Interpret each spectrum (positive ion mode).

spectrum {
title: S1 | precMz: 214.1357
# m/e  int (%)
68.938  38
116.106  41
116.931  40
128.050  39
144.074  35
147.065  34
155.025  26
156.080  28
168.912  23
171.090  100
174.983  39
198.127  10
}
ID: [M+H]+ of C13H15N3; best candidate, uncertain: Quipazine, c1ccc2nc(N3CCNCC3)ccc2c1. Some main peaks are unassigned, so the spectrum may be mixed. tR 51 s.

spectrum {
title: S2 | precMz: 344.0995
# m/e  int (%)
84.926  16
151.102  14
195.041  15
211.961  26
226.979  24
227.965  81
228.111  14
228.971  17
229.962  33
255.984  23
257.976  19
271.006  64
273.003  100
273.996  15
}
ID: Ion formula C14H23BrN3O2+; adduct and structure open. Some main peaks are unassigned, so the spectrum may be mixed. tR 188 s.

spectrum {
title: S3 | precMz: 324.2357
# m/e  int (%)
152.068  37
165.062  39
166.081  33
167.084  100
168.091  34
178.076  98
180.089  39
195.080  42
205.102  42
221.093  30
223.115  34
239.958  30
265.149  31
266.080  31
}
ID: Tentative composition C22H30NO+. This scan alone may not settle the call. Some main peaks are unassigned, so the spectrum may be mixed. tR 248 s.

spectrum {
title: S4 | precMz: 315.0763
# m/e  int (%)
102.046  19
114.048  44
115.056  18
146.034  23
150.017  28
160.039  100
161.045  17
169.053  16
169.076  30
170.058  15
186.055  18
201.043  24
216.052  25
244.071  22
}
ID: [M+H]+ of C14H10N4O5; best candidate, uncertain: Dantrolene, O=C1N=C(O)CN1N=Cc1ccc(-c2ccc([N+](=O)[O-])cc2)o1. tR 253 s.
Candidates for C14H10N4O5 [M+H]+, with the chance of each: Dantrolene, O=C1N=C(O)CN1N=Cc1ccc(-c2ccc([N+](=O)[O-])cc2)o1, p=0.56; something else, p=0.44
Fragment ions: 146.034 C7H4N3O+; 160.039 C9H6NO2+; 169.076 C11H9N2+; 186.055 C11H8NO2+; 244.071 C12H10N3O3+ (C2HNO2 lost)

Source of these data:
Instrument: maXis
Dose: 10 µM
Run type: standard
Extract: methanol
Dataset: NIH Pharmacologically Active Library
Accession: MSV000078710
